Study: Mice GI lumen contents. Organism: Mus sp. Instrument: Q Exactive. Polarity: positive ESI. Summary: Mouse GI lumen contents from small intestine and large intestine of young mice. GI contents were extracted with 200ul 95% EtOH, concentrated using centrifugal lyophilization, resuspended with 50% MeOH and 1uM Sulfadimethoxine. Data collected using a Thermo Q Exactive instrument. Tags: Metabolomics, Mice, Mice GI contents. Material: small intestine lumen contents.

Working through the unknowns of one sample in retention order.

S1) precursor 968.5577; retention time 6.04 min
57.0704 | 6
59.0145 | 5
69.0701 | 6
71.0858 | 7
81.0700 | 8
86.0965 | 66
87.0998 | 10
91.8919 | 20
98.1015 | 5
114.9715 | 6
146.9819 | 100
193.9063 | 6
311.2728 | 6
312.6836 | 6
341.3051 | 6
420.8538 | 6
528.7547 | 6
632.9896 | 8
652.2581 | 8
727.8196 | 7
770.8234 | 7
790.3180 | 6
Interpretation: Fragments with one fitting formula: 86.0965 C5H12N+, 81.0700 C6H9+, 71.0858 C5H11+, 69.0701 C5H9+, 57.0704 C4H9+. Commonly read as 86.0965 (leucine or isoleucine immonium), though other structures fit. Formula: undetermined. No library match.

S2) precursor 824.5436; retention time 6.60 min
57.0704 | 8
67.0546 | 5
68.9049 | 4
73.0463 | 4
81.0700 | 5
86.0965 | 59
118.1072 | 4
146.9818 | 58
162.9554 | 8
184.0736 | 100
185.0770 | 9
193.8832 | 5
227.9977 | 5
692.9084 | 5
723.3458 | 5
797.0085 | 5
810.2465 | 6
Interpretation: Fragments with one fitting formula: 86.0965 C5H12N+, 81.0700 C6H9+, 57.0704 C4H9+. Formula: undetermined. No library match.

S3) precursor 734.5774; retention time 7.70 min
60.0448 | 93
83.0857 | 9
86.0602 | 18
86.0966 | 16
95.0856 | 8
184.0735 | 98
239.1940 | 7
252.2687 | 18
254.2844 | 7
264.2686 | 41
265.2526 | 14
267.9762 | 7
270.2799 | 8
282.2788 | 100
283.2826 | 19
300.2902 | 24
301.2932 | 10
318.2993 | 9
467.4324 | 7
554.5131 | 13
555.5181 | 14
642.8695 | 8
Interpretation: Neutral losses: C6H12O6 to 554.5131. Fragments with one fitting formula: 95.0856 C7H11+, 86.0966 C5H12N+, 86.0602 C4H8NO+, 83.0857 C6H11+, 60.0448 C2H6NO+. Formula: undetermined. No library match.

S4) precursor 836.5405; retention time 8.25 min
57.0703 | 12 (C4H9+)
67.0545 | 13 (C5H7+)
69.0702 | 7 (C5H9+)
71.0857 | 9 (C5H11+)
79.0544 | 10 (C6H7+)
81.0700 | 12 (C6H9+)
85.1012 | 6 (C6H13+)
86.0965 | 21 (C5H12N+)
91.0542 | 10 (C7H7+)
93.0699 | 9 (C7H9+)
95.0855 | 13 (C7H11+)
105.0698 | 7 (C8H9+)
109.1011 | 7 (C8H13+)
119.0856 | 6 (C9H11+)
124.9998 | 6 (C2H6O4P+)
129.0699 | 5 (C10H9+)
131.0858 | 5 (C10H11+)
146.9817 | 16
184.0735 | 100 (C5H15NO4P+)
207.9984 | 11
337.2730 | 7 (C21H37O3+)
385.2734 | 5 (C25H37O3+)
Interpretation: Tentative composition C46H79NO10P+. Likely class: Glycerophospholipids.
